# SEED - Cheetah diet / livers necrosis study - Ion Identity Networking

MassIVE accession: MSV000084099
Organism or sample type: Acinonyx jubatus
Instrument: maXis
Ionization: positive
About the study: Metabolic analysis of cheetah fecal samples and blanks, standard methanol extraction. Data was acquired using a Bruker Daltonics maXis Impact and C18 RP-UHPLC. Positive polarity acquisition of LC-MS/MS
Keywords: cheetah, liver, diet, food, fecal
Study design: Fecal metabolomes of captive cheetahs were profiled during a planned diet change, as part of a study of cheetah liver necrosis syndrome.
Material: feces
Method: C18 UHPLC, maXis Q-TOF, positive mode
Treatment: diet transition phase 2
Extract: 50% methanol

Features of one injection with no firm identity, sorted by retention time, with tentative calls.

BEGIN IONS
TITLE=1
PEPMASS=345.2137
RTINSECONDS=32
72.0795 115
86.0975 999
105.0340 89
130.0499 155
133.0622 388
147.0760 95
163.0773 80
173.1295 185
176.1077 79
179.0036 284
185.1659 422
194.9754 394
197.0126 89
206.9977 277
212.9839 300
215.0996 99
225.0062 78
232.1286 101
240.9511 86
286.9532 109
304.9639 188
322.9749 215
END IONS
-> Best ion formula, uncertain: C15H29N4O5+.
Candidates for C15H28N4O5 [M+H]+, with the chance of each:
- Val-Ile-Asn, CCC(C)C(NC(=O)C(N)C(C)C)C(=O)NC(CC(N)=O)C(=O)O: 0.08
- Leu-Val-Asn, CC(C)CC(N)C(=O)NC(C(=O)NC(CC(N)=O)C(=O)O)C(C)C: 0.07
- Leu-Asn-Val, CC(C)CC(N)C(=O)NC(CC(N)=O)C(=O)NC(C(=O)O)C(C)C: 0.05
- Ile-Val-Asn, CCC(C)C(N)C(=O)NC(C(=O)NC(CC(N)=O)C(=O)O)C(C)C: 0.05
- Ile-Asn-Val, CCC(C)C(N)C(=O)NC(CC(N)=O)C(=O)NC(C(=O)O)C(C)C: 0.03
- something else: 0.72
Peak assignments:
- 185.1659 C10H21N2O+
- 176.1077 C11H14NO+
- 173.1295 C8H17N2O2+
- 147.0760 C5H11N2O3+
- 133.0622 C4H9N2O3+
- 130.0499 C5H8NO3+
- 105.0340 C7H5O+
- 86.0975 C5H12N+

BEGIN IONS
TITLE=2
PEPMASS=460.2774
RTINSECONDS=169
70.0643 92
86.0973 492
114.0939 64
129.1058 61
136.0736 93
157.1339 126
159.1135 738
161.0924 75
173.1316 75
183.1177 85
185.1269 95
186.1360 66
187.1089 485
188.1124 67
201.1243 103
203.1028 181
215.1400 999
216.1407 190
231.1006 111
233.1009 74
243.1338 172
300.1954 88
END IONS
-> C20H38N5O7+; most likely C20H37N5O7 as [M+H]+. No structure assigned.
Candidates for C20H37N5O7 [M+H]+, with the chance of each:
- CC(C)CC(NC(=O)C(NC(=O)C(N)CO)C(C)C)C(=O)NC(C)C(=O)NC(C)C(=O)O (in silico): 0.08
- CC(C)CC(NC(=O)C(C)NC(=O)C(NC(=O)C(N)CO)C(C)C)C(=O)NC(C)C(=O)O (in silico): 0.04
- something else: 0.88
Peak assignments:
- 231.1006 C12H13N3O2+•
- 215.1400 C10H19N2O3+
- 203.1028 C8H15N2O4+
- 201.1243 C9H17N2O3+
- 187.1089 C8H15N2O3+
- 186.1360 C7H16N5O+
- 183.1177 C14H15+
- 161.0924 C6H13N2O3+
- 159.1135 C7H15N2O2+
- 157.1339 C8H17N2O+
- 86.0973 C5H12N+

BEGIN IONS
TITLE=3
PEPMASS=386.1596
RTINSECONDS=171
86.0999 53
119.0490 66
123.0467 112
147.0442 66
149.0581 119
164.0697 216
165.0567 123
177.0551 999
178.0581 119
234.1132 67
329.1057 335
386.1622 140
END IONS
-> Composition C21H24NO6+; not identified further.

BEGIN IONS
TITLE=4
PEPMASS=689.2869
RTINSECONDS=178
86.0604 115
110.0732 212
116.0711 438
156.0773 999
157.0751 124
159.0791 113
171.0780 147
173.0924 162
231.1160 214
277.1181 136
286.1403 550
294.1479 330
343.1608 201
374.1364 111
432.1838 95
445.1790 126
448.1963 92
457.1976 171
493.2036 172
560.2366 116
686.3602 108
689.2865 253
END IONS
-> By mass alone: 173.0924 C7H13N2O3+, 156.0773 C6H10N3O2+, 116.0711 C5H10NO2+, 86.0604 C4H8NO+.

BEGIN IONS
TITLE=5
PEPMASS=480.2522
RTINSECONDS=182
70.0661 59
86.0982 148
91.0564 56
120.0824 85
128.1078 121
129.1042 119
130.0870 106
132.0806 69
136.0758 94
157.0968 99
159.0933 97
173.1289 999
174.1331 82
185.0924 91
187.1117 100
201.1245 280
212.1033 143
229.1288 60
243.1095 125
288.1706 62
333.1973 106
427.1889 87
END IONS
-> By mass alone: 132.0806 C9H10N+, 130.0870 C6H12NO2+, 128.1078 C7H14NO+, 70.0661 C4H8N+.

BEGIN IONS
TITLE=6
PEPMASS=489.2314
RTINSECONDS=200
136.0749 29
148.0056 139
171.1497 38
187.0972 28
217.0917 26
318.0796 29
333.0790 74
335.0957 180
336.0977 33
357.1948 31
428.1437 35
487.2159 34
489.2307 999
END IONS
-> Composition C21H38NaO11+; not identified further.

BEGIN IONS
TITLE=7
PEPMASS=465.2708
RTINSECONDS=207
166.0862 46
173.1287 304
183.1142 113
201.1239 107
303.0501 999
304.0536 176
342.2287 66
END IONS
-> Best ion formula, uncertain: C23H37N4O6+. Some main peaks are unassigned, so the spectrum may be mixed.

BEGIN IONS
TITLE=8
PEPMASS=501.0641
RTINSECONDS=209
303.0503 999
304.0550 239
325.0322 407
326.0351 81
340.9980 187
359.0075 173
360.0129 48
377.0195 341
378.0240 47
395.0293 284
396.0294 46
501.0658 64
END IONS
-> Tentatively Quercetin-3-O-glucuronide, O=C(O)C1OC(Oc2c(-c3ccc(O)c(O)c3)oc3cc(O)cc(O)c3c2=O)C(O)C(O)C1O or a related isomer (C21H18O13, [M+Na]+). Likely class: Flavonoids.
Candidates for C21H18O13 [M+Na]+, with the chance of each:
- Quercetin-3-O-glucuronide, O=C(O)C1OC(Oc2c(-c3ccc(O)c(O)c3)oc3cc(O)cc(O)c3c2=O)C(O)C(O)C1O: 0.30
- Hypolaetin 8-glucuronide, O=C(O)C1OC(Oc2c(O)cc(O)c3c(=O)cc(-c4ccc(O)c(O)c4)oc23)C(O)C(O)C1O: 0.07
- O=C(O)C1OC(Oc2cc3oc(-c4ccc(O)c(O)c4)cc(=O)c3c(O)c2O)C(O)C(O)C1O: 0.05
- something else: 0.58
Peak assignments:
- 501.0658 precursor
- 325.0322 C15H10NaO7+

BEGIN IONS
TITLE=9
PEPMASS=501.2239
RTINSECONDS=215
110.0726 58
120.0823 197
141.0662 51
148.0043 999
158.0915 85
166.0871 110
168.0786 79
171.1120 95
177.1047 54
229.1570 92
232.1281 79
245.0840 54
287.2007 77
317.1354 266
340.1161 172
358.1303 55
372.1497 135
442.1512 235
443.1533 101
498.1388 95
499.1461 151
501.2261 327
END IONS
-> Neutral losses: C3H9N to 442.1512. By mass alone: 141.0662 C6H9N2O2+.

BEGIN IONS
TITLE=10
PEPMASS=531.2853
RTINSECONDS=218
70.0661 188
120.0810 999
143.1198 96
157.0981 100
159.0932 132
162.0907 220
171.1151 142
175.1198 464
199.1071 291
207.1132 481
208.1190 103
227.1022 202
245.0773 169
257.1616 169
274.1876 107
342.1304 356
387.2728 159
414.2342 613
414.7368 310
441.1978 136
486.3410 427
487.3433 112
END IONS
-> By mass alone: 120.0810 C8H10N+, 70.0661 C4H8N+. Often a marker: 120.0810 (phenylalanine immonium), 70.0661 (proline immonium); isomers are possible.

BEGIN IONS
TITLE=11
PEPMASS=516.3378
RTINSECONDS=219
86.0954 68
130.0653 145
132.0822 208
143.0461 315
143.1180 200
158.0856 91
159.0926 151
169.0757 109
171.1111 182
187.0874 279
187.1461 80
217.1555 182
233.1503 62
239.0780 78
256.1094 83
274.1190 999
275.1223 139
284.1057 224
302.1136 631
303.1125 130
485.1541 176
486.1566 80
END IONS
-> C24H46N5O7+; most likely C24H45N5O7 as [M+H]+. No structure assigned. This scan alone may not settle the call.
Peak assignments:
- 302.1136 C12H18N2O7+•
- 274.1190 C14H16N3O3+
- 256.1094 C14H14N3O2+
- 239.0780 C9H11N4O4+
- 233.1503 C10H21N2O4+
- 217.1555 C10H21N2O3+
- 187.0874 C11H11N2O+
- 169.0757 C11H9N2+
- 159.0926 C10H11N2+
- 143.1180 C7H15N2O+
- 143.0461 C5H7N2O3+
- 132.0822 C9H10N+
- 130.0653 C9H8N+

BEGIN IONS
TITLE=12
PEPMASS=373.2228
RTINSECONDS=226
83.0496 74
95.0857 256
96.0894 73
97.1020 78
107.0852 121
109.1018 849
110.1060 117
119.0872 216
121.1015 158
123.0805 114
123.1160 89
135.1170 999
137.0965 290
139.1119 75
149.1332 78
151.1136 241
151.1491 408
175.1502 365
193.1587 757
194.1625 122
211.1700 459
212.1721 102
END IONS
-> C19H33O7+; most likely C19H32O7 as [M+H]+. No structure assigned.
Candidates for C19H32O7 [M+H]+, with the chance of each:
- CC1=CC(=O)CC(C)(C)C1CCC(C)OC1OC(CO)C(O)C(O)C1O: 0.12
- something else: 0.88
Peak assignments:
- 211.1700 C13H23O2+
- 193.1587 C13H21O+
- 151.1491 C11H19+
- 149.1332 C11H17+
- 139.1119 C9H15O+
- 137.0965 C9H13O+
- 135.1170 C10H15+
- 123.0805 C8H11O+
- 121.1015 C9H13+
- 109.1018 C8H13+
- 107.0852 C8H11+
- 97.1020 C7H13+
- 95.0857 C7H11+
- 83.0496 C5H7O+

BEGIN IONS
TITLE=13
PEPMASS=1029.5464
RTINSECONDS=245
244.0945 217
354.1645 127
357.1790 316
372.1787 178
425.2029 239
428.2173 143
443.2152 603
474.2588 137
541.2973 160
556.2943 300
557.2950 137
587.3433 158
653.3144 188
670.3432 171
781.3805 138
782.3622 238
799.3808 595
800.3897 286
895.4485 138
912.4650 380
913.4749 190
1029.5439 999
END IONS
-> Best ion formula, uncertain: C45H77N10O17+.

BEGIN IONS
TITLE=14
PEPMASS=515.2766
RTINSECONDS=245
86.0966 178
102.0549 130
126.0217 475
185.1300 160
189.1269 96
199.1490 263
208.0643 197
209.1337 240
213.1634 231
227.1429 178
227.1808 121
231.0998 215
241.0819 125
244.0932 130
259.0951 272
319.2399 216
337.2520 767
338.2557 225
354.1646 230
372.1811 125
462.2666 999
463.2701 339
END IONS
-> By mass alone: 102.0549 C4H8NO2+, 86.0966 C5H12N+. Often a marker: 86.0966 (leucine or isoleucine immonium); isomers are possible.

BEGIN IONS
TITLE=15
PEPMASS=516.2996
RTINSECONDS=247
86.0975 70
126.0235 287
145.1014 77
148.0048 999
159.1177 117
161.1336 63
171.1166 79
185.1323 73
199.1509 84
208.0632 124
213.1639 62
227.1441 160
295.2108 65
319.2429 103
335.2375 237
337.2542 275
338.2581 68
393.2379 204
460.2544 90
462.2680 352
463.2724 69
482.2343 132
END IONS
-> Composition C26H46NO7S+; not identified further.

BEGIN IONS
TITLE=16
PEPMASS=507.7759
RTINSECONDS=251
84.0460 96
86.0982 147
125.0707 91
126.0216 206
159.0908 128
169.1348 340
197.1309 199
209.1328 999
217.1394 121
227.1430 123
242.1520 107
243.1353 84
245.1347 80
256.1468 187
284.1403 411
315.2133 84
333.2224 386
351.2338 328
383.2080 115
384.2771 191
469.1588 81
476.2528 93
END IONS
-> By mass alone: 169.1348 C9H17N2O+.

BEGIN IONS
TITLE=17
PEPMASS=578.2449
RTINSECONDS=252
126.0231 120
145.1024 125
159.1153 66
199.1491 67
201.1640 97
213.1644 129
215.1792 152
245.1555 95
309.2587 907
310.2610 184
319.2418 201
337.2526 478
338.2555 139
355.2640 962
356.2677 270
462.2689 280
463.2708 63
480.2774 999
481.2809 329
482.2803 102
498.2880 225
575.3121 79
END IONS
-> C26H44NO9S2+; most likely C26H43NO9S2 as [M+H]+. No structure assigned. Likely class: Steroids and steroid derivatives.
Candidates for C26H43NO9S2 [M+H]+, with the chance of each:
- CC(CCC(=O)NCCS(=O)(=O)O)C1CCC2C3CCC4CC(OS(=O)(=O)O)CCC4(C)C3CC(=O)C12C (in silico): 0.15
- something else: 0.85
Peak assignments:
- 498.2880 C26H44NO6S+
- 462.2689 C22H40NO9+
- 355.2640 C24H35O2+
- 337.2526 C24H33O+
- 319.2418 C24H31+
- 309.2587 C23H33+
- 245.1555 C16H21O2+
- 215.1792 C16H23+
- 213.1644 C16H21+
- 201.1640 C15H21+
- 199.1491 C15H19+
- 145.1024 C11H13+
- 126.0231 C2H8NO3S+

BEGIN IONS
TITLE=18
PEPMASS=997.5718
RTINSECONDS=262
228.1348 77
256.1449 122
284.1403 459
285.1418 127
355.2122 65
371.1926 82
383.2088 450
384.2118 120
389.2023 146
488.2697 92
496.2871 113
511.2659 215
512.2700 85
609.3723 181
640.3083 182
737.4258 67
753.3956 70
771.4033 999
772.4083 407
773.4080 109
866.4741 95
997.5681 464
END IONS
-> Best ion formula, uncertain: C49H77N10O12+.
Peak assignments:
- 997.5681 precursor
- 284.1403 C16H18N3O2+
- 256.1449 C15H18N3O+
- 228.1348 C10H18N3O3+

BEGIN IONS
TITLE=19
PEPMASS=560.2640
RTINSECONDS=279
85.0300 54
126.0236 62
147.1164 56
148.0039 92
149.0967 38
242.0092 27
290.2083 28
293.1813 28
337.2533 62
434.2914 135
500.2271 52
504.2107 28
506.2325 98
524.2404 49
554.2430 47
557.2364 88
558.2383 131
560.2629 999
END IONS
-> Neutral losses: 3 H2O to 506.2325. By mass alone: 149.0967 C10H13O+.

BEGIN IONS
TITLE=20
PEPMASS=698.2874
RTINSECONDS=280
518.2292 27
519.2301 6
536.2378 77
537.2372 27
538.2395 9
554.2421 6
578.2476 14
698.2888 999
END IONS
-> Neutral losses: C6H10O5 to 536.2378. Formula candidates: C30H52NO13S2+ 0.11.

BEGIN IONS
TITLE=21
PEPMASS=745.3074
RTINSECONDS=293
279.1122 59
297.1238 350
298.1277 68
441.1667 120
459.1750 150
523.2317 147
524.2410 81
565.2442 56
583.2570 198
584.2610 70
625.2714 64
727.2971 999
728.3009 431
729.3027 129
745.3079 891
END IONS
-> Neutral losses: H2O to 727.2971, C6H10O5 to 583.2570. Formula candidates: C33H49N2O17+ 0.10.

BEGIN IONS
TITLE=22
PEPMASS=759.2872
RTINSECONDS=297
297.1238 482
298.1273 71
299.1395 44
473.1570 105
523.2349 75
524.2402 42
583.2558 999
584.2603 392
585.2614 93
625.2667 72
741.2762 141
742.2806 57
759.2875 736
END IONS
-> C39H43N4O12+; most likely C39H42N4O12 as [M+H]+. No structure assigned.
Peak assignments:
- 759.2875 precursor
- 741.2762 C39H41N4O11+
- 524.2402 C28H34N3O7+
- 473.1570 C23H25N2O9+
- 299.1395 C17H19N2O3+
- 297.1238 C17H17N2O3+
